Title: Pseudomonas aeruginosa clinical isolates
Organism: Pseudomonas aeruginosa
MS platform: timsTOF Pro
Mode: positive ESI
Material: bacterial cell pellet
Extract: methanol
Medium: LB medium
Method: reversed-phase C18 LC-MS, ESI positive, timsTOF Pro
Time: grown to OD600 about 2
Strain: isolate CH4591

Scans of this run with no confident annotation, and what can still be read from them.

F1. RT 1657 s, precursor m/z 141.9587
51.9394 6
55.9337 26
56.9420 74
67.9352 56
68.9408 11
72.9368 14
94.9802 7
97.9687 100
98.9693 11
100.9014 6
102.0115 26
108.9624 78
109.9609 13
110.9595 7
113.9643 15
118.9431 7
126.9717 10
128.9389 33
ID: Likely inorganic or metal-containing ion.

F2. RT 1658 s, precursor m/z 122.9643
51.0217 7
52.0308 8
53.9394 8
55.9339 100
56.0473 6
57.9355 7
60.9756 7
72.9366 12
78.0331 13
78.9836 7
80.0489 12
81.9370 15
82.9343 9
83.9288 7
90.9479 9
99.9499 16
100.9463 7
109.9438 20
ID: Likely inorganic or metal-containing ion.

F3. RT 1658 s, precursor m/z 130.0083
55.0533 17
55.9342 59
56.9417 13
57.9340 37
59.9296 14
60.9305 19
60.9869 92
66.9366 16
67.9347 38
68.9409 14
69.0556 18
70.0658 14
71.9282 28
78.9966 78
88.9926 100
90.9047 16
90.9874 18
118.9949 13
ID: Likely inorganic or metal-containing ion. This scan alone may not settle the call.

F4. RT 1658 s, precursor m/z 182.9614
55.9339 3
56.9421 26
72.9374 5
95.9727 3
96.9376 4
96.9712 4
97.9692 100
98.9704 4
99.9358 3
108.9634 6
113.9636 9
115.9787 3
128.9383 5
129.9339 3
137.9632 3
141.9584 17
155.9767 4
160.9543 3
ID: Likely inorganic or metal-containing ion.

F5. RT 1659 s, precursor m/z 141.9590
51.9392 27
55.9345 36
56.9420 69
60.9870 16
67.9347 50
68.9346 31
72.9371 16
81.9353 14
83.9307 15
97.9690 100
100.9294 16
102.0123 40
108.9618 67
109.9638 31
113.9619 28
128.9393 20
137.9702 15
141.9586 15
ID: Likely inorganic or metal-containing ion.

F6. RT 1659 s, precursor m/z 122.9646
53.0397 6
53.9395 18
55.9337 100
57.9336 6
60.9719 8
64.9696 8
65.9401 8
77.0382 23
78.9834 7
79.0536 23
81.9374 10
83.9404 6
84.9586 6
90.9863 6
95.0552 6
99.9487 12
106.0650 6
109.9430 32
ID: Likely inorganic or metal-containing ion.

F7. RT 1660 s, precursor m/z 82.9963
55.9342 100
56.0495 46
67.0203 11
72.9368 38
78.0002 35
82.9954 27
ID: Likely inorganic or metal-containing ion. This scan alone may not settle the call.

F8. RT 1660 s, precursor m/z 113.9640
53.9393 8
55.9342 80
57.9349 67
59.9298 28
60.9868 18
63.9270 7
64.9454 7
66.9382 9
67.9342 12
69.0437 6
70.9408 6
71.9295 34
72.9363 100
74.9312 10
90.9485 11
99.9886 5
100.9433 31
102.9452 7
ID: Likely inorganic or metal-containing ion.
